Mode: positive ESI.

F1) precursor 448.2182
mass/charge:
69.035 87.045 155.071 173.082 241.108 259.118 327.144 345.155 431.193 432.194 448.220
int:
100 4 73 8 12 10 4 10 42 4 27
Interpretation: By mass alone: 155.071 C8H11O3+. Eluted at 2428 s.

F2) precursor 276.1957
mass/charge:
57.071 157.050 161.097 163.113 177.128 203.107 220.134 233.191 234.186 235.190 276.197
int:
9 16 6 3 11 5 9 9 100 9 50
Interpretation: No annotation. Eluted at 2432 s.

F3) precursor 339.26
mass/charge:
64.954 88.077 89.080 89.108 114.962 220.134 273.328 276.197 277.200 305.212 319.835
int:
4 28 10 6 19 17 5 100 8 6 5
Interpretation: By mass alone: 89.108 C4H13N2+, 88.077 C4H10NO+. Eluted at 2435 s.

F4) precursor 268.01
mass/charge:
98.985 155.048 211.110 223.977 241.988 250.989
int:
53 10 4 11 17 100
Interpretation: Reads as inorganic or metal-containing ion. (p = 0.80). Eluted at 2436 s.

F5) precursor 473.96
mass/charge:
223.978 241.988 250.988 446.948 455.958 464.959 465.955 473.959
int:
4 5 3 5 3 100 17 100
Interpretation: Reads as inorganic or metal-containing ion. (p = 0.80). Eluted at 2437 s.

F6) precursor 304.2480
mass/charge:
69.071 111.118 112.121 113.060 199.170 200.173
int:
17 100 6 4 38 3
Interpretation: By mass alone: 111.118 C8H15+. Eluted at 2437 s.

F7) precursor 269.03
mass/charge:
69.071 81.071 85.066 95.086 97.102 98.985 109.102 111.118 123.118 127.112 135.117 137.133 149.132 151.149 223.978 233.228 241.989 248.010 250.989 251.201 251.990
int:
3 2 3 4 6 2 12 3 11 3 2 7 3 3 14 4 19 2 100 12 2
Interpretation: Reads as inorganic or metal-containing ion. (p = 0.80). Eluted at 2438 s.

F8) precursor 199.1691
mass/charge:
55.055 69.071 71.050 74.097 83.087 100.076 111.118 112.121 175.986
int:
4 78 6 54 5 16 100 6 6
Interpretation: By mass alone: 111.118 C8H15+. Eluted at 2438 s.

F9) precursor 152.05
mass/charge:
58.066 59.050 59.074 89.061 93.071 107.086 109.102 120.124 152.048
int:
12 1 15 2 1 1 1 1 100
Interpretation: By mass alone: 89.061 C4H9O2+. Commonly read as 89.061 (polyethylene glycol unit), though other structures fit. Eluted at 2439 s.

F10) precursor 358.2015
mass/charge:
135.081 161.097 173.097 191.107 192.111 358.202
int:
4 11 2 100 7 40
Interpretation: Not annotated. Eluted at 2439 s.

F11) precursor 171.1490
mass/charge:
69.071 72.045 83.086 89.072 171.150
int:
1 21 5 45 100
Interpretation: By mass alone: 89.072 C3H9N2O+, 83.086 C6H11+, 72.045 C3H6NO+. Eluted at 2440 s.

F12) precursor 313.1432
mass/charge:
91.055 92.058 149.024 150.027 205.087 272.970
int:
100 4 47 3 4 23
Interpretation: By mass alone: 91.055 C7H7+. Commonly read as 91.055 (benzyl or tropylium), though other structures fit. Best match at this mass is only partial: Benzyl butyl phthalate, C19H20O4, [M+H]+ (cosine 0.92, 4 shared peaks). Eluted at 2440 s.

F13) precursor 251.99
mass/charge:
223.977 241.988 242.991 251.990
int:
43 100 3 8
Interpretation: Reads as inorganic or metal-containing ion. (p = 0.80). Eluted at 2440 s.

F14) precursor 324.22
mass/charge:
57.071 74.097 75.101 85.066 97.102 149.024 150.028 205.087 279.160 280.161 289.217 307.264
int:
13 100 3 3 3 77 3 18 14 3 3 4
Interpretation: By mass alone: 74.097 C4H12N+. Eluted at 2441 s.

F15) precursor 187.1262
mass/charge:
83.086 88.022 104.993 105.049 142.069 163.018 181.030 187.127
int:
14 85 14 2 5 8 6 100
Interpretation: By mass alone: 83.086 C6H11+. Eluted at 2445 s.

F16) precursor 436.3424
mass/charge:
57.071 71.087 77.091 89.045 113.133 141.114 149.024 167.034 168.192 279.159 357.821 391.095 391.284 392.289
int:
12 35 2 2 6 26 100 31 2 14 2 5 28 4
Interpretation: By mass alone: 141.114 C6H13N4+, 113.133 C8H17+. Eluted at 2445 s.

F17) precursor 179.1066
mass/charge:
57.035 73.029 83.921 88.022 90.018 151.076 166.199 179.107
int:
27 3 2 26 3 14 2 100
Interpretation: By mass alone: 73.029 C3H5O2+. Eluted at 2448 s.

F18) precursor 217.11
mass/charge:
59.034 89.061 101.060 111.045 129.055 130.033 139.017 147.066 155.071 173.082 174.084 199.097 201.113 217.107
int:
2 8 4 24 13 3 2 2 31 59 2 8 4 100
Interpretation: No annotation. Eluted at 2452 s.

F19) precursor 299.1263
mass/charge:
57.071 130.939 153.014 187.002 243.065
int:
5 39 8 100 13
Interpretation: Unassigned. Eluted at 2453 s.

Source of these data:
MS platform: Q Exactive
Preparation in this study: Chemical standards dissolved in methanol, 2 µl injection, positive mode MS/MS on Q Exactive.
Run type: standard
Method: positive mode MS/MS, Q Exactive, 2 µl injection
Extract: methanol
Material: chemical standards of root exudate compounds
Project: Library of exudate compounds
MassIVE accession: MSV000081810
